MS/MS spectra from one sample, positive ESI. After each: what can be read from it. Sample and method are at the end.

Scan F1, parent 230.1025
84.0813:32 C5H10N+
88.9692:18
90.9481:14
94.0656:31 C6H8N+
95.0608:21
99.0444:17 C5H7O2+
113.9639:15
126.0915:57 C7H12NO+
129.1026:15
131.9743:16
144.9946:14
168.0106:41
173.0122:16
184.0967:100 C9H14NO3+ (loss of CH2O2)
187.0282:16
188.1181:55
191.0230:14
230.1021:48 precursor
-> Best ion formula, uncertain: C10H16NO5+. This scan alone may not settle the call. tR 32 s.

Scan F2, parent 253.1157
84.0812:1
86.0971:1
87.0445:1
113.9638:1
120.0807:1
165.0998:32 C7H14N2NaO+ (loss of C3H4O3)
166.0838:8 C7H13NNaO2+ (loss of C3H5NO2)
166.1030:3
168.0107:1
195.1125:1
207.1110:1
208.0603:1
211.1051:4 C8H16N2NaO3+ (loss of C2H2O)
235.1049:1
253.1157:100 precursor
-> [M+Na]+ of C10H18N2O4, probably N,N'-Diacetyl-lysine, CC(=O)NCCCCC(NC(C)=O)C(=O)O. Class: Carboxylic acids and derivatives. tR 36 s.
Chance of each structure for C10H18N2O4 [M+Na]+: N,N'-Diacetyl-lysine, CC(=O)NCCCCC(NC(C)=O)C(=O)O: 79%; other: 21%

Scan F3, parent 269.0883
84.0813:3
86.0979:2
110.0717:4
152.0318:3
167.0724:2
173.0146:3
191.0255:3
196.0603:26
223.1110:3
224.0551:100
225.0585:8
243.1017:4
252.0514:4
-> Candidate ion formulas, none certain: C10H13N4O5+ (score 0.18, explains 44%). tR 36 s.

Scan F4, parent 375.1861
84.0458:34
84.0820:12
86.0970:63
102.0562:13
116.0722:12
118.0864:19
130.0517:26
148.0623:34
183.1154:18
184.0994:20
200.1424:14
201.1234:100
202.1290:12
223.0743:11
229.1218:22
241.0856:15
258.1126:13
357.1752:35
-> Neutral losses: H2O to 357.1752. Low-mass fragments fit 118.0864 C5H12NO2+. tR 37 s.

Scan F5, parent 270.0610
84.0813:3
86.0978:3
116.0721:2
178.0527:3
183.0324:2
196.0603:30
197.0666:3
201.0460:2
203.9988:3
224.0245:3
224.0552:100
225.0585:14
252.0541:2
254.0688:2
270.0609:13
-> Neutral losses: CH2O2 to 224.0552, C2H2O3 to 196.0603. Candidate ion formulas, none certain: C11H12NO7+ (score 0.90, explains 36%). Top candidate: [M+H]+ of C11H11NO7. Under C11H12NO7+: main product ions: 224.0552 C10H10NO5+, 196.0603 C9H10NO4+. tR 38 s.

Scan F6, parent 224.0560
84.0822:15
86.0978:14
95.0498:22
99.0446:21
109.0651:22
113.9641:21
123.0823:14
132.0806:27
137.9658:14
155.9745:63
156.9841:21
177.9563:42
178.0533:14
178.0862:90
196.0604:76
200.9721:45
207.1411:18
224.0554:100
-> Neutral losses: CO to 196.0604. Low-mass fragments fit 109.0651 C7H9O+. tR 39 s.

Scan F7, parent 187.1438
81.0704:32 C6H9+
82.0657:8 C5H8N+
83.0861:20 C6H11+
86.0606:9 C4H8NO+
86.0969:20 C5H12N+
88.0220:8
98.0968:27 C6H12N+ (loss of C3H7NO2)
99.0808:10 C6H11O+ (loss of C3H8N2O)
109.0651:11 C7H9O+ (loss of C2H10N2O)
123.0806:10
126.0914:100 C7H12NO+ (loss of C2H7NO)
127.0770:10
127.0950:11
128.1070:24 C7H14NO+ (loss of C2H5NO)
141.0928:19
144.1037:14
145.1334:27 C7H17N2O+ (loss of C2H2O)
163.9402:9
-> C9H19N2O2+; most likely C9H18N2O2 as [M+H]+. No structure assigned. tR 51 s.

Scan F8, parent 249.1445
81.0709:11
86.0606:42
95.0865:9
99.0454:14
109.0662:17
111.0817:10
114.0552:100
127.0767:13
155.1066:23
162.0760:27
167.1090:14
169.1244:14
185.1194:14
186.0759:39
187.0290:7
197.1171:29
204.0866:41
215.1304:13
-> Neutral losses: C2H7N to 204.0866. Low-mass fragments fit 162.0760 C6H12NO4+, 155.1066 C9H15O2+, 114.0552 C5H8NO2+. tR 51 s.

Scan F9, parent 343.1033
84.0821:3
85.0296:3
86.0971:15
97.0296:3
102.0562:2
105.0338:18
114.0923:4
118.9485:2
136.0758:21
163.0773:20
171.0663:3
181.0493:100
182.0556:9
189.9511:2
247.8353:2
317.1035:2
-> Low-mass fragments fit 136.0758 C8H10NO+. Candidate ion formulas, none certain: C16H15N4O5+ (score 0.27, explains 49%). tR 70 s.

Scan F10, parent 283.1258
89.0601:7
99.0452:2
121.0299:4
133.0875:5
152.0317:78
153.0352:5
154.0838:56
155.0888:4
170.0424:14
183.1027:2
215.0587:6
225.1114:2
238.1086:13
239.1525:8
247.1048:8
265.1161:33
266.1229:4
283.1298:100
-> Neutral losses: H2O to 265.1161, 2 H2O to 247.1048, C5H7NO3 to 154.0838. Low-mass fragments fit 89.0601 C4H9O2+. tR 73 s.

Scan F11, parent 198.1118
86.0605:93 C4H8NO+
93.0703:33 C7H9+
95.0496:93 C6H7O+
109.0652:26 C7H9O+ (loss of C3H7NO2)
111.0808:31 C7H11O+ (loss of C3H5NO2)
114.0551:70 C5H8NO2+ (loss of C5H8O)
123.0439:25 C7H7O2+ (loss of C3H9NO)
123.0821:36
128.9508:36
135.0802:49
139.0752:34 C8H11O2+ (loss of C2H5NO)
140.0467:100 C7H8O3+•
142.0499:62 C6H8NO3+ (loss of C4H8)
146.9631:25
152.1068:61 C9H14NO+ (loss of CH2O2)
153.0910:35 C9H13O2+ (loss of CH3NO)
155.0701:29 C8H11O3+ (loss of C2H5N)
181.0882:49
-> Best ion formula, uncertain: C10H16NO3+. tR 74 s.

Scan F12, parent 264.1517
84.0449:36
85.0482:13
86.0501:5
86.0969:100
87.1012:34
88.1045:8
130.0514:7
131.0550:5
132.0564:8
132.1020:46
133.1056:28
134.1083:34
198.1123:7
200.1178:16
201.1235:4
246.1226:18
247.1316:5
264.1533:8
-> Low-mass fragments fit 86.0969 C5H12N+. tR 75 s.

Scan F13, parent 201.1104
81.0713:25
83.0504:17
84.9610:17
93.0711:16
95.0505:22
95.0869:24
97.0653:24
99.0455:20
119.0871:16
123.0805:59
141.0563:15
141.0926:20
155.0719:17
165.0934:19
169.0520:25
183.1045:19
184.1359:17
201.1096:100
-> Unassigned. tR 76 s.

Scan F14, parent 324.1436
95.0502:4
120.0808:18 C8H10N+
150.0561:3
159.0781:9
166.0888:11
196.1149:3
242.1202:5
246.1155:4
260.1283:24 C15H18NO3+ (loss of CH2O2 + H2O)
261.1333:4
270.1160:4
278.1429:5
288.0935:4
288.1226:74 C16H18NO4+ (loss of 2 H2O)
289.1320:14
306.1332:100 C16H20NO5+ (loss of H2O)
307.1422:20 C16H21NO5+•
324.1481:7
-> C16H22NO6+; most likely C16H21NO6 as [M+H]+. No structure assigned. tR 82 s.

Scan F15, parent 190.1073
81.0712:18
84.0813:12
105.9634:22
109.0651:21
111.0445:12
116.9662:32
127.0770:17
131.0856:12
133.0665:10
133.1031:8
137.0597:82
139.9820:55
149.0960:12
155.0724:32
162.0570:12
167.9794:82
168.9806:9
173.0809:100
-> C8H16NO4+; most likely C8H12O4 as [M+NH4]+. No structure assigned. tR 88 s.

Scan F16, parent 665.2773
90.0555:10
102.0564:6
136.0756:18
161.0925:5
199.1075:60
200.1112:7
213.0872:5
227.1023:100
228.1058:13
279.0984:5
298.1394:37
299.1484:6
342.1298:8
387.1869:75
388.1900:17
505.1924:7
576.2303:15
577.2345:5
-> Low-mass fragments fit 136.0756 C8H10NO+, 90.0555 C3H8NO2+. tR 93 s.

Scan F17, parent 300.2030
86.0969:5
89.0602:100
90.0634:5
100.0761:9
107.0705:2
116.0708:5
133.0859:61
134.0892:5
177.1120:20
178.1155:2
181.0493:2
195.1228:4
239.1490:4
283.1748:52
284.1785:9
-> Low-mass fragments fit 100.0761 C5H10NO+, 89.0602 C4H9O2+. tR 97 s.

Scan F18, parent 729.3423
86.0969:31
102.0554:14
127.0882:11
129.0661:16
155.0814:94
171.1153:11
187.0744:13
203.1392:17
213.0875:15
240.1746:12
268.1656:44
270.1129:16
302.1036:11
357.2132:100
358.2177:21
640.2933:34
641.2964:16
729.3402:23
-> Low-mass fragments fit 155.0814 C7H11N2O2+, 129.0661 C5H9N2O2+, 102.0554 C4H8NO2+, 86.0969 C5H12N+. tR 110 s.

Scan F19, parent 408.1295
81.0341:14 C5H5O+
84.0813:6 C5H10N+
85.0290:7 C4H5O2+
86.0978:5
99.0457:6
106.0291:55 C6H4NO+
109.0299:17
123.0457:8
124.0394:77 C6H6NO2+
127.0391:9 C6H7O3+
250.0706:31 C12H12NO5+
251.0785:5
260.1506:6
268.0811:26 C12H14NO6+
276.1338:10
278.1337:5
278.1609:100
349.1822:6
-> C19H22NO9+; most likely C19H21NO9 as [M+H]+. No structure assigned. Class: Organooxygen compounds. tR 127 s.
Chance of each structure for C19H21NO9 [M+H]+: COc1cc(O)ccc1OC1OC(COC(=O)c2cccnc2)C(O)C(O)C1O (in silico): 7%; COc1cc(OC2OC(COC(=O)c3cccnc3)C(O)C(O)C2O)ccc1O (in silico): 3%; other: 90%

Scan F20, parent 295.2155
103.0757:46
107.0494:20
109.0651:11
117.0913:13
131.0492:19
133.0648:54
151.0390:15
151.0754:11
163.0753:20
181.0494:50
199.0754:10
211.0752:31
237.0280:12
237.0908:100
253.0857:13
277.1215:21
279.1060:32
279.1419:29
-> Low-mass fragments fit 117.0913 C6H13O2+, 103.0757 C5H11O2+. tR 157 s.

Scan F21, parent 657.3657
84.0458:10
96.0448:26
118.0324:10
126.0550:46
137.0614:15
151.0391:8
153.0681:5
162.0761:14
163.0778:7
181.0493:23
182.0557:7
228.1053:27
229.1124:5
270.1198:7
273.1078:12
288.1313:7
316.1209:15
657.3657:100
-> Low-mass fragments fit 162.0761 C6H12NO4+, 126.0550 C6H8NO2+, 96.0448 C5H6NO+. tR 158 s.

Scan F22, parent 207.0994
93.0703:18 C7H9+
99.0445:23 C5H7O2+
105.0702:16 C8H9+
107.0858:22 C8H11+
109.0651:22 C7H9O+ (loss of C3H7NaO2)
119.0857:15 C9H11+ (loss of CH5NaO3)
121.0650:20 C8H9O+ (loss of C2H7NaO2)
121.1014:18
123.0806:16
145.1011:21
147.1169:21
149.0597:22
149.0961:38 C10H13O+ (loss of H3NaO2)
151.0753:31 C9H11O2+ (loss of CH5NaO)
163.1117:19
177.0546:14
191.1065:20
207.0991:100 precursor
-> C10H16NaO3+; most likely C10H16O3 as [M+Na]+. No structure assigned. This ion alone may not settle the call. tR 174 s.

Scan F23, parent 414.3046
85.0662:19
89.0602:45 C4H9O2+
93.0704:17 C7H9+
95.0496:17 C6H7O+
95.0861:20 C7H11+
99.0456:27
101.0612:21
103.0758:100 C5H11O2+
107.0872:24
109.0652:21 C7H9O+
117.0913:30 C6H13O2+
123.0820:22
125.0962:51
147.1016:30 C7H15O3+
161.1174:32 C8H17O3+
181.0520:17
209.1173:32 C12H17O3+
397.2799:18 C19H41O8+ (loss of NH3)
-> C19H44NO8+; most likely C19H40O8 as [M+NH4]+. No structure assigned. Class: Organooxygen compounds. This scan alone may not settle the call. tR 184 s.

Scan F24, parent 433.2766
99.0445:2 C5H7O2+
107.0495:13 C7H7O+
109.0662:2
121.0649:2 C8H9O+
123.0821:2
125.0964:4
131.0492:7 C9H7O+
133.0648:3 C9H9O+
147.0824:3
167.0703:4 C9H11O3+
173.0961:3 C12H13O+
181.0493:6
187.1118:5 C13H15O+
213.1281:2 C15H17O+
227.1313:2
245.1421:3
307.1679:4
433.2769:100 precursor
-> C20H42NaO8+; most likely C20H42O8 as [M+Na]+. No structure assigned. Class: Glycerolipids. This ion alone may not settle the call. tR 199 s.

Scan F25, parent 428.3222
95.0496:17 C6H7O+
99.0445:64 C5H7O2+
101.0602:21 C5H9O2+
103.0758:100 C5H11O2+
107.0858:23 C8H11+
109.0652:38 C7H9O+
117.0912:70 C6H13O2+
123.0806:23
125.0599:19 C7H9O2+
125.0963:21
127.0755:19 C7H11O2+
161.1195:47 C11H15N+•
165.0911:37 C10H13O2+
175.1330:24 C9H19O3+
183.1017:38 C10H15O3+
349.2003:35
367.2111:24
411.2950:20 C20H43O8+ (loss of NH3)
-> Best ion formula, uncertain: C20H46NO8+. tR 200 s.

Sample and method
Listed for the study as a whole: Homo sapiens, environmental samples
Instrument: Orbitrap (Q-Exactive)
Study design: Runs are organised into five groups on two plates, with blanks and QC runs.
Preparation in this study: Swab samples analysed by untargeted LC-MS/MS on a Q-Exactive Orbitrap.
Material: swab
MassIVE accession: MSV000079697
